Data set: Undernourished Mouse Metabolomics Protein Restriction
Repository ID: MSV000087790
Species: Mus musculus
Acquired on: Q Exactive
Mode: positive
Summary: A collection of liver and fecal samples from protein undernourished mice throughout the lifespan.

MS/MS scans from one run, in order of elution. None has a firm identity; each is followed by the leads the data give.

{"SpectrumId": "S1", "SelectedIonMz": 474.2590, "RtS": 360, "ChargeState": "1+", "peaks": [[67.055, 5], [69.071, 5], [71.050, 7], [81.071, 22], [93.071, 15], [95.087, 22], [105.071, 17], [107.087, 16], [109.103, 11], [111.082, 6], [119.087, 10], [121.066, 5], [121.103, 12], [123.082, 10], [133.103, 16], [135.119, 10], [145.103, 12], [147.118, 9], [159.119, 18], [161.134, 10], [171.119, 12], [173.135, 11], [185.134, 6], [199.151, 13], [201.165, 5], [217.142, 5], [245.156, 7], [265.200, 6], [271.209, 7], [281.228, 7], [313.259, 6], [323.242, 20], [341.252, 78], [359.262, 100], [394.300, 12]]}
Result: Best ion formula, uncertain: C21H42NNaO7P+. This spectrum alone may not be enough to confirm it.

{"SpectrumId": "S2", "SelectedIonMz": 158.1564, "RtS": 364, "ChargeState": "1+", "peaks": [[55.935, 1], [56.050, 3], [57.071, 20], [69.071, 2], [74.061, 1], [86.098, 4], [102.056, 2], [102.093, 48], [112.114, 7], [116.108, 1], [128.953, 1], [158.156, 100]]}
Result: Losses from the precursor: C2H6O to 112.114, C4H8 to 102.093. No formula scored well. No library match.

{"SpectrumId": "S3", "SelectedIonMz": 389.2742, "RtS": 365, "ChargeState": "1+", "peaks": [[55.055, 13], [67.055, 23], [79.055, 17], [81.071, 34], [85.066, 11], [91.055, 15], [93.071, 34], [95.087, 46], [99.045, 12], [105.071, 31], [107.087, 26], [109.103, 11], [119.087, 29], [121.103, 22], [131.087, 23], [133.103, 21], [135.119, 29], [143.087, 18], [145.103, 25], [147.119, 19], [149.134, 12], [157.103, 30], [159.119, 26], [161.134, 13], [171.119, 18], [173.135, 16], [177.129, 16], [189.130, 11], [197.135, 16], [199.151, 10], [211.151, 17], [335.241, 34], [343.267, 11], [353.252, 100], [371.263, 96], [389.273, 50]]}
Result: Losses from the precursor: H2O to 371.263, 2 H2O to 353.252, CH2O2 to 343.267, 3 H2O to 335.241. No formula scored well. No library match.

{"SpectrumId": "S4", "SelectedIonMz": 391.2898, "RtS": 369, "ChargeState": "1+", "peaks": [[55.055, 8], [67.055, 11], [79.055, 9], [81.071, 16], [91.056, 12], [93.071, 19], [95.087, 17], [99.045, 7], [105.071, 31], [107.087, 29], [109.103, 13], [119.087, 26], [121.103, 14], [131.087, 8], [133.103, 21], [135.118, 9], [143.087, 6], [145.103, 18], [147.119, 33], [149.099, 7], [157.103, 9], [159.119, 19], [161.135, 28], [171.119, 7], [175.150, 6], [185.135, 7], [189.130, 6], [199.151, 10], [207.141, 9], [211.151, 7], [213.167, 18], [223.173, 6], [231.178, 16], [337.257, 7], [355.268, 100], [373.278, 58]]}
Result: Losses from the precursor: H2O to 373.278, 2 H2O to 355.268. No formula scored well. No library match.

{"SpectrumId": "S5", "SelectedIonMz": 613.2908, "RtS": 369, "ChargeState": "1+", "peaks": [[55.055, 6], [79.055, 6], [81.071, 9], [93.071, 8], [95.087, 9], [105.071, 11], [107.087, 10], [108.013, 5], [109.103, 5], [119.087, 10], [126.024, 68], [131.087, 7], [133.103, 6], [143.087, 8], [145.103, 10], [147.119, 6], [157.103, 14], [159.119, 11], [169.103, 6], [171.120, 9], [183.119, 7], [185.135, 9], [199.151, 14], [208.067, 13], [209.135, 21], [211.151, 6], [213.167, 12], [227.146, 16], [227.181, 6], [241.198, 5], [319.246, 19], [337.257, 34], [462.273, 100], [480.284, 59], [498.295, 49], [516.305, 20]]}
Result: No formula scored well. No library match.

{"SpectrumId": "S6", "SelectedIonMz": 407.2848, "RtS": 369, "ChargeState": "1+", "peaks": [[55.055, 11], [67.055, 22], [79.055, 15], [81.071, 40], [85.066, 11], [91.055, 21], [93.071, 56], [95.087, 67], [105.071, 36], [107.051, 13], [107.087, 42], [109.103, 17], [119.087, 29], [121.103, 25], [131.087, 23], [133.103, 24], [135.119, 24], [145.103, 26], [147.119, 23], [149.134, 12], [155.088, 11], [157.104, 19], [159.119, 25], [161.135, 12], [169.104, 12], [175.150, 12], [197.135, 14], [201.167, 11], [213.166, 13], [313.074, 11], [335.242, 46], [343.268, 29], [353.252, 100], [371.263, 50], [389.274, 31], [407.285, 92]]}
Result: Losses from the precursor: H2O to 389.274, 2 H2O to 371.263, 3 H2O to 353.252, CH2O2 + H2O to 343.268. No formula scored well. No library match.

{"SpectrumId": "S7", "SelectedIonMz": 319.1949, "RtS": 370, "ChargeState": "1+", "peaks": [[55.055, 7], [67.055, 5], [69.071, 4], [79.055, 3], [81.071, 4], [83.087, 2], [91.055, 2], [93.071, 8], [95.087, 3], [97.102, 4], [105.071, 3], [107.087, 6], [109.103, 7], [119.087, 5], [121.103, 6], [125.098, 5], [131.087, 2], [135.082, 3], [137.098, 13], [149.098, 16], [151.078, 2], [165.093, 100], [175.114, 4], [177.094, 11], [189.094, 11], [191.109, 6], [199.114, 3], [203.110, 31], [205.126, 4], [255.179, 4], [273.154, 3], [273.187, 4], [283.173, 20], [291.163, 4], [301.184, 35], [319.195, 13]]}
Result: Losses from the precursor: H2O to 301.184, 2 H2O to 283.173. No formula scored well. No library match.

{"SpectrumId": "S8", "SelectedIonMz": 395.2015, "RtS": 370, "ChargeState": "1+", "peaks": [[79.055, 9], [106.067, 4], [107.051, 58], [120.083, 4], [121.103, 2], [134.062, 6], [136.078, 3], [152.073, 10], [184.114, 2], [198.094, 4], [201.142, 7, "C10H21N2S+ loss of C10H10O4"], [203.080, 2], [212.110, 8, "C11H18NOS+ loss of C9H13NO3"], [213.105, 3], [214.112, 4], [226.126, 6, "C12H20NOS+ loss of C8H11NO3"], [229.137, 58, "C11H21N2OS+ loss of C9H10O3"], [253.136, 4], [261.164, 3], [271.123, 9], [271.148, 10, "C13H23N2O2S+ loss of C7H8O2"], [272.132, 10, "C13H22NO3S+ loss of C7H9NO"], [273.126, 9, "C12H21N2O3S+ loss of C8H10O"], [288.150, 8], [289.159, 100, "C13H25N2O3S+ loss of C7H6O"], [289.191, 5, "C17H25N2O2+ loss of C3H6O2S"], [301.111, 3], [335.179, 5, "C18H27N2O2S+ loss of C2H4O2"], [395.201, 92, "precursor"]]}
Result: Best ion formula, uncertain: C20H31N2O4S+. Estimated probability 0.73.

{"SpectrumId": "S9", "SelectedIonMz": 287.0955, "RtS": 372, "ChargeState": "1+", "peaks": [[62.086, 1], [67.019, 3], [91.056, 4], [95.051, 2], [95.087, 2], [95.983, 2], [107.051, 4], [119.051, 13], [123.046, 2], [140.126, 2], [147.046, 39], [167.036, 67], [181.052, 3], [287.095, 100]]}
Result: Ranked ion formulas (unconfirmed): C14H15N4OS+ (score 0.14, explains 68%). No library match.

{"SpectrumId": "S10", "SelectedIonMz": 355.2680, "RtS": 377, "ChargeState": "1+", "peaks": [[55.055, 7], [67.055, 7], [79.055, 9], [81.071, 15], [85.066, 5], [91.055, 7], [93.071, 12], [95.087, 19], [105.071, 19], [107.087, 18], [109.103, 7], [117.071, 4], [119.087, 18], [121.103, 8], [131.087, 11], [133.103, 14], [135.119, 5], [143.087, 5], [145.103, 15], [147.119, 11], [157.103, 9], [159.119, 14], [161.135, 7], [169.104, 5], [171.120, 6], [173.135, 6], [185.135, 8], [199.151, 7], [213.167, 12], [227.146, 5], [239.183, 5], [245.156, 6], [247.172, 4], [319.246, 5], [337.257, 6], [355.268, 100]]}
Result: Losses from the precursor: H2O to 337.257, 2 H2O to 319.246. No formula scored well. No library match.

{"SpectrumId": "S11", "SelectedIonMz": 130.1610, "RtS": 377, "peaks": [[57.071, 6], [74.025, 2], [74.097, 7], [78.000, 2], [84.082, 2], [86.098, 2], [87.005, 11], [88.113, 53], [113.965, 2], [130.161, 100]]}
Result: Losses from the precursor: C3H6 to 88.113, C4H8 to 74.097. No formula scored well. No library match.

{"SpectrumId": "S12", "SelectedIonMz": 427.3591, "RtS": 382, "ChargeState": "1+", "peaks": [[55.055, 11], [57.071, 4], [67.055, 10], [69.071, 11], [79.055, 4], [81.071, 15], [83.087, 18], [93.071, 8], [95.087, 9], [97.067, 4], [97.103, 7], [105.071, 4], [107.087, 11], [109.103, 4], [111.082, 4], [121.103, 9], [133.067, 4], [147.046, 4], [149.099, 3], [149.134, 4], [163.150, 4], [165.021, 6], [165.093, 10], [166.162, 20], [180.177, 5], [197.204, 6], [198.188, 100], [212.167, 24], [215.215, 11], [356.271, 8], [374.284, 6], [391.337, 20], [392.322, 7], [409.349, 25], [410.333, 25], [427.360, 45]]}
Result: Losses from the precursor: NH3 to 410.333, H2O to 409.349, 2 H2O to 391.337. No formula scored well. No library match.

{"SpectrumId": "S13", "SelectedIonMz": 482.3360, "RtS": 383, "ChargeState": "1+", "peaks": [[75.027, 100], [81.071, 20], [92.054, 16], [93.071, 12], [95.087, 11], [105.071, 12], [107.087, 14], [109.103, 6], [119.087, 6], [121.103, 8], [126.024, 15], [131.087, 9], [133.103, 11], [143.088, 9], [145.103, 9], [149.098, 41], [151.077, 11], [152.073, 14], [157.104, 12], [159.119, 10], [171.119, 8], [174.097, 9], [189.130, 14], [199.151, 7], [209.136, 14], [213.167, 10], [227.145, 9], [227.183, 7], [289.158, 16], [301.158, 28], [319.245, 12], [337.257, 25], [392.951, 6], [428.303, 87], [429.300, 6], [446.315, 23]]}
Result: Losses from the precursor: 2 H2O to 446.315, 3 H2O to 428.303. No formula scored well. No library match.

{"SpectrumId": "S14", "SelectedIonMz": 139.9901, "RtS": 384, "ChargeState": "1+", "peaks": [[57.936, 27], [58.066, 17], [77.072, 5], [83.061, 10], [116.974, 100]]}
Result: Reads as inorganic or metal-containing ion. Estimated probability 0.80.

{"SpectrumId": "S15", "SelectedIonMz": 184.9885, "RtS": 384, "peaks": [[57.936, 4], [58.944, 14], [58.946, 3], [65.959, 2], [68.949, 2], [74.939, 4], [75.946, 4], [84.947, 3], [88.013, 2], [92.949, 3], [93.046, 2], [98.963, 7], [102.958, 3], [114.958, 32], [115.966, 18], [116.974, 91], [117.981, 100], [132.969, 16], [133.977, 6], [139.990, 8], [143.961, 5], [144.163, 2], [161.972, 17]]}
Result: Reads as inorganic or metal-containing ion. Estimated probability 0.80.

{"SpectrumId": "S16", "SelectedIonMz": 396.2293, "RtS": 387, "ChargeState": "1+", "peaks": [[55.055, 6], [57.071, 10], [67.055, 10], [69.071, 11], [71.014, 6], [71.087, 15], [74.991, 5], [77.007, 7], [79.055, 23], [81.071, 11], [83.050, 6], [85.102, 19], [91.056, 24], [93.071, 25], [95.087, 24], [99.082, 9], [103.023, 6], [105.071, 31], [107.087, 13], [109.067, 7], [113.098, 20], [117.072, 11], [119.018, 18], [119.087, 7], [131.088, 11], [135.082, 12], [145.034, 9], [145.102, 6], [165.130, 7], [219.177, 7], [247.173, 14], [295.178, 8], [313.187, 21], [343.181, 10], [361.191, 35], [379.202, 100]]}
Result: Losses from the precursor: NH3 to 379.202, H2O + NH3 to 361.191. No formula scored well. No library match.
